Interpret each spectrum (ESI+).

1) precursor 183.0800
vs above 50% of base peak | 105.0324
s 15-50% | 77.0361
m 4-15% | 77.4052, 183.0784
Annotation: Likely Benzophenone, O=C(c1ccccc1)c1ccccc1 (C13H10O, [M+H]+). RT 24.9 min.
Peak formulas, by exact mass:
105.0324 C7H5O+ benzoyl
183.0784 C13H11O+ (precursor)
Ranked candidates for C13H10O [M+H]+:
Benzophenone, O=C(c1ccccc1)c1ccccc1: 86%
something else: 14%

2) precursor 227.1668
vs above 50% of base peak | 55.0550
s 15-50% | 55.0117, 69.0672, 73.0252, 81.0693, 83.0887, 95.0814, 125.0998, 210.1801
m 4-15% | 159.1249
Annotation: Unassigned. RT 25.3 min.

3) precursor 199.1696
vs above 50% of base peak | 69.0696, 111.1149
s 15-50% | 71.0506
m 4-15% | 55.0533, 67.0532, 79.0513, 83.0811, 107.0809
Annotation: C12H23O2+; most likely C12H22O2 as [M+H]+. No structure assigned. This scan alone may not settle the call. RT 25.3 min.
Peak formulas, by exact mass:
55.0533 C4H7+ (C8H16O2 lost)
67.0532 C5H7+ (C7H16O2 lost)
69.0696 C5H9+ (C7H14O2 lost)

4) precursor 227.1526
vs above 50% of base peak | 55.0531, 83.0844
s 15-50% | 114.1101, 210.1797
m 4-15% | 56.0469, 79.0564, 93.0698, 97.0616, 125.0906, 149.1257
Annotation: By mass alone: 93.0698 C7H9+. RT 25.3 min.

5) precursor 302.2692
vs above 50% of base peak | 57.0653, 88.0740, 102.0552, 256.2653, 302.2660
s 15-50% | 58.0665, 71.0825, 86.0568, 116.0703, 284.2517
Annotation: C17H36NO3+; most likely C17H35NO3 as [M+H]+. No structure assigned. RT 25.3 min.

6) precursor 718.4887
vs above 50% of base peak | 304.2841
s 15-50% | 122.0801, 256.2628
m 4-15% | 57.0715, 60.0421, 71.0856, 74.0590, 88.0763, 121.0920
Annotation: By mass alone: 122.0801 C4H12NO3+, 71.0856 C5H11+. RT 25.6 min.

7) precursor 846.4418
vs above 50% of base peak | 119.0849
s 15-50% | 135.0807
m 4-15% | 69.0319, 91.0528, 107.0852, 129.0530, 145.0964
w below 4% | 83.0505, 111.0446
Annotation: By mass alone: 119.0849 C9H11+, 107.0852 C8H11+. RT 25.6 min.

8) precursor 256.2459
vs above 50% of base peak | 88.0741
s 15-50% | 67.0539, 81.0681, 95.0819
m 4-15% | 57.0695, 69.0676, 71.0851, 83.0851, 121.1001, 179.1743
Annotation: No confident match or formula. RT 25.7 min.

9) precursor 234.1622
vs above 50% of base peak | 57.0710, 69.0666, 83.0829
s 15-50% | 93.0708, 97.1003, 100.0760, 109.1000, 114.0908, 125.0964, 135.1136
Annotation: By mass alone: 114.0908 C6H12NO+, 97.1003 C7H13+. RT 25.9 min.

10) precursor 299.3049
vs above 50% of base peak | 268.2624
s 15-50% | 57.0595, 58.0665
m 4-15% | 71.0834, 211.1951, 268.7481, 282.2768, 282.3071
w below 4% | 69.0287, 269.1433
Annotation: [M+H]+ of C18H38N2O; a weak lead is N-[3-(methylamino)propyl]tetradecanamide, CCCCCCCCCCCCCC(=O)NCCCNC or something close to it. This scan alone may not settle the call. RT 26.2 min.
Peak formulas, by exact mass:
268.2624 C17H34NO+ (CH5N lost)
282.2768 C18H36NO+ (NH3 lost)
Ranked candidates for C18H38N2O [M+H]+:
N-[3-(methylamino)propyl]tetradecanamide, CCCCCCCCCCCCCC(=O)NCCCNC: 54%
something else: 46%

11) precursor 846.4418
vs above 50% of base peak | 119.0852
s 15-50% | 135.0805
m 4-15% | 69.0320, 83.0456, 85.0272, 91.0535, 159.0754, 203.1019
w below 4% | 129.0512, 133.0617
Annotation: By mass alone: 135.0805 C9H11O+, 119.0852 C9H11+. RT 26.3 min.

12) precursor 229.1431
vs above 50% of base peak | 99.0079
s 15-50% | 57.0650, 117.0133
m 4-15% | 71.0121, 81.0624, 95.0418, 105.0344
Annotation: C12H21O4+; most likely C12H20O4 as [M+H]+. No structure assigned. This scan alone may not settle the call. RT 26.3 min.
Peak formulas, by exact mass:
71.0121 C3H3O2+ (C9H18O2 lost)
99.0079 C4H3O3+ (C8H18O lost)
Ranked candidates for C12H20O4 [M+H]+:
Dibutyl maleate, CCCCOC(=O)C=CC(=O)OCCCC: 28%
something else: 72%

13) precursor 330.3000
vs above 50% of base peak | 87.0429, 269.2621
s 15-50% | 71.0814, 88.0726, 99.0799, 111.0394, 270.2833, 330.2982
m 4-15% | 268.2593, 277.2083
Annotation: Best ion formula, uncertain: C19H40NO3+. The call may need more than this one scan. Much of the strong signal is not assigned to this ion. RT 26.3 min.

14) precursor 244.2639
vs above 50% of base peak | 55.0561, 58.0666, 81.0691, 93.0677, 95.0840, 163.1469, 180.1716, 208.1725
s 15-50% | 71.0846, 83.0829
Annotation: By mass alone: 71.0846 C5H11+. RT 26.6 min.

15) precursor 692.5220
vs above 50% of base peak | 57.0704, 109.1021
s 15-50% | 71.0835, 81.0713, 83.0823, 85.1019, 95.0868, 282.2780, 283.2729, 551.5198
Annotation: Best ion formula, uncertain: C37H75NO8P+. The call may need more than this one scan. RT 26.7 min.

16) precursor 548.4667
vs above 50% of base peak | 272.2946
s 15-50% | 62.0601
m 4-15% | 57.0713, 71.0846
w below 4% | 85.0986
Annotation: Ranked ion formulas (unconfirmed): C34H62NO4+ (score 0.74, explains 57%). If C34H62NO4+: fragments: 272.2946 C17H38NO+, 71.0846 C5H11+, 62.0601 C2H8NO+. RT 26.8 min.

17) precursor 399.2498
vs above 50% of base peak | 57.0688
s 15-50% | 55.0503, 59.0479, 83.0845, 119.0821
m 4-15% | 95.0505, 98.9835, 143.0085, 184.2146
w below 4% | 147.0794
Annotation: [M+H]+ of C18H39O7P; best candidate, uncertain: Tri(butoxyethyl)phosphate, CCCCOCCOP(=O)(OCCOCCCC)OCCOCCCC. This scan alone may not settle the call. RT 26.9 min.
Peak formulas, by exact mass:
57.0688 C4H9+
59.0479 C3H7O+
83.0845 C6H11+
98.9835 H4O4P+
Ranked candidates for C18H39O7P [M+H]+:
Tri(butoxyethyl)phosphate, CCCCOCCOP(=O)(OCCOCCCC)OCCOCCCC: 63%
tris[2-(2-methylpropoxy)ethyl] phosphate, CC(C)COCCOP(=O)(OCCOCC(C)C)OCCOCC(C)C: 6%
something else: 31%

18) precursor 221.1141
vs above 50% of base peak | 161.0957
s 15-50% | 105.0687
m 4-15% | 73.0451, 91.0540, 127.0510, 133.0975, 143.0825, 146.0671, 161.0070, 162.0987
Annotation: Unassigned. RT 27.0 min.

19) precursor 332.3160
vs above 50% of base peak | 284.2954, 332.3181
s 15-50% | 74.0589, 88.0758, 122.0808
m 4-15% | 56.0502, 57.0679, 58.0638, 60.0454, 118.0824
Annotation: By mass alone: 122.0808 C4H12NO3+, 88.0758 C4H10NO+. RT 27.0 min.

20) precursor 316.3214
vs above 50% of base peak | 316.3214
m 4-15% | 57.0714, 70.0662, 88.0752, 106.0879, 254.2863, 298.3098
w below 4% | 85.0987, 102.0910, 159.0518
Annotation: Best ion formula, uncertain: C19H42NO2+. This scan alone may not settle the call. RT 27.0 min.

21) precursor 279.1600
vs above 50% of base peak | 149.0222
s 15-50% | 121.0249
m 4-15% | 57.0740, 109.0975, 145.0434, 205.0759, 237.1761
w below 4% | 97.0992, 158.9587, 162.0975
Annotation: C16H23O4+; most likely C16H22O4 as [M+H]+. No structure assigned. Likely class: Benzene and substituted derivatives. RT 27.0 min.
Peak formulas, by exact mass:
149.0222 C8H5O3+ (C8H18O lost)
Ranked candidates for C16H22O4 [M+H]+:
Dibutyl phthalate, CCCCOC(=O)c1ccccc1C(=O)OCCCC: 30%
Diisobutyl phthalate, CC(C)COC(=O)c1ccccc1C(=O)OCC(C)C: 14%
Octyl hydrogen phthalate, CCCCCCCCOC(=O)c1ccccc1C(=O)O: 4%
MEHP, CCCCC(CC)COC(=O)c1ccccc1C(=O)O: 3%
something else: 49%

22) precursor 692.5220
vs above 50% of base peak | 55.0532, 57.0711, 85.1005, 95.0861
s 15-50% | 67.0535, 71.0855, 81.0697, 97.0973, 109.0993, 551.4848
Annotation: By mass alone: 85.1005 C6H13+, 81.0697 C6H9+, 71.0855 C5H11+, 67.0535 C5H7+. RT 27.2 min.

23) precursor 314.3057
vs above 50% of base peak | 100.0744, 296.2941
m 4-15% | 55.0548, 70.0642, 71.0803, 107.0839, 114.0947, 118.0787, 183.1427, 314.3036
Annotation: C19H40NO2+; most likely C19H39NO2 as [M+H]+. No structure assigned. RT 27.4 min.
Peak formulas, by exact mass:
55.0548 C4H7+
70.0642 C4H8N+
100.0744 C5H10NO+
296.2941 C19H38NO+ (H2O lost)
314.3036 C19H40NO2+ (precursor)

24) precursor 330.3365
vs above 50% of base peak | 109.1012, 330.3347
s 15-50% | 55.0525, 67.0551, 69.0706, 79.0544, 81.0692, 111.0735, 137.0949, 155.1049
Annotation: Best ion formula, uncertain: C20H44NO2+. This scan alone may not settle the call. RT 27.7 min.

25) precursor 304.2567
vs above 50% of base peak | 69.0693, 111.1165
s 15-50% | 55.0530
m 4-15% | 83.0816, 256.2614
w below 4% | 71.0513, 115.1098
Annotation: By mass alone: 69.0693 C5H9+. RT 27.8 min.

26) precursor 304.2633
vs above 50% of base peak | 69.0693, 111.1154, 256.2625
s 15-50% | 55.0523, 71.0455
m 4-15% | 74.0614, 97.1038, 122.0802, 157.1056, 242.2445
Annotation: By mass alone: 69.0693 C5H9+. RT 28.0 min.

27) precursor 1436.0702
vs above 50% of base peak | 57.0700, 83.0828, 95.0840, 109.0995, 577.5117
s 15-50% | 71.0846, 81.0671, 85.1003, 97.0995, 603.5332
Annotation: Composition C78H153N2O16P2+; not identified further. This ion alone may not settle the call. Much of the strong signal is not assigned to this ion. RT 28.2 min.

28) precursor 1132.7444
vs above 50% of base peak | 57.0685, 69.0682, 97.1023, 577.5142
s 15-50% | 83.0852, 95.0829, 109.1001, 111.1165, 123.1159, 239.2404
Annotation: By mass alone: 123.1159 C9H15+, 111.1165 C8H15+, 109.1001 C8H13+, 83.0852 C6H11+. RT 28.3 min.

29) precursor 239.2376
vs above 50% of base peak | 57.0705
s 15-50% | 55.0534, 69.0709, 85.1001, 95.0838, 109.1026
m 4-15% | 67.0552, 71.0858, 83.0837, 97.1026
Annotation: Composition C16H31O+; not identified further. This scan alone may not settle the call. RT 28.5 min.
Peak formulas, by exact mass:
55.0534 C4H7+ (C12H24O lost)
57.0705 C4H9+ (C12H22O lost)
71.0858 C5H11+ (C11H20O lost)
85.1001 C6H13+ (C10H18O lost)
Ranked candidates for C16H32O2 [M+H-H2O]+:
Palmitic acid, CCCCCCCCCCCCCCCC(=O)O: 12%
CCCCCCCCCCCC(=O)CCC(C)O (in silico): 6%
1-hydroxyhexadecan-4-one, CCCCCCCCCCCCC(=O)CCCO: 6%
1-hydroxyhexadecan-5-one, CCCCCCCCCCCC(=O)CCCCO: 5%
CCCCCCCCCCCCC(=O)CC(C)O (in silico): 3%
something else: 68%

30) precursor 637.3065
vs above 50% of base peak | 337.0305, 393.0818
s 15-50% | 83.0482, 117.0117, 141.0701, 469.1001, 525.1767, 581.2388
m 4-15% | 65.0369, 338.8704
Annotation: Best ion formula, uncertain: C33H51O8P2+. This scan alone may not settle the call. RT 28.5 min.
Peak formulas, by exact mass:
83.0482 C5H7O+
141.0701 C11H9+
525.1767 C25H35O8P2+ (C8H16 lost)
581.2388 C29H43O8P2+ (C4H8 lost)
Ranked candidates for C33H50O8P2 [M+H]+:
CC(C)(C)c1ccc(OP2(=O)OCC3(CO2)COP(=O)(Oc2ccc(C(C)(C)C)cc2C(C)(C)C)OC3)c(C(C)(C)C)c1: 22%
something else: 78%

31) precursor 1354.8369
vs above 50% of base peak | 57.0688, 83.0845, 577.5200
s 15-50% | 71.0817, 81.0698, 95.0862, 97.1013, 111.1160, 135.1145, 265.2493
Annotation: By mass alone: 111.1160 C8H15+, 97.1013 C7H13+, 81.0698 C6H9+. RT 28.5 min.

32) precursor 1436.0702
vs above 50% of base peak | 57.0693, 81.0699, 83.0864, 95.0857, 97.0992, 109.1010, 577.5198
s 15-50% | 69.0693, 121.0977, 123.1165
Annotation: Composition C78H153N2O16P2+; not identified further. This ion alone may not settle the call. RT 28.8 min.

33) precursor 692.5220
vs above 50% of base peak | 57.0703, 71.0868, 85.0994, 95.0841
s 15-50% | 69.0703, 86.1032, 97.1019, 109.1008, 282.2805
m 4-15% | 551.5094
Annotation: By mass alone: 109.1008 C8H13+, 69.0703 C5H9+, 57.0703 C4H9+. RT 28.9 min.

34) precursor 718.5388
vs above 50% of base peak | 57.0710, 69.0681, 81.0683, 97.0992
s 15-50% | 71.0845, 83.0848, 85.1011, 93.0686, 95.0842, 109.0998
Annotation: Composition C39H77NO8P+; not identified further. This scan alone may not settle the call. RT 29.0 min.

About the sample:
Organism: Vibrio cholerae
Instrument: 6530A Q-TOF LC/MS
Sample metadata: medium: Lysogeny Broth; strain: O1 El Tor A1552 smooth variant
Dataset: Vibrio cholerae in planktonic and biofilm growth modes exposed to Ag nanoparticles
Tags: vibrio cholerae, silver nanoparticles, planktonic, biofilm
MassIVE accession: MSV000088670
